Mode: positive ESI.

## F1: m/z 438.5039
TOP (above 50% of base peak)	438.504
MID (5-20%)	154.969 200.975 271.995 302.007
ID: Best ion formula, uncertain: C30H64N+. RT = 9.7 min

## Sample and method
Source given for the study: food metagenome
Acquired on: maXis
Preparation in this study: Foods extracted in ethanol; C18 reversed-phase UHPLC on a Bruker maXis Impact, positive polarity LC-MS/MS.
Study design: Untargeted LC-MS/MS metabolomics of simple and complex foods extracted in ethanol, part of a global food survey (plate 1). Samples were run at different dilutions alongside solvent blanks and standard mixes.
Method: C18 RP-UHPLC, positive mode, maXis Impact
Dose: 1x dilution
Extract: ethanol
Material: food
Dataset: FOOD Project - Plate 1
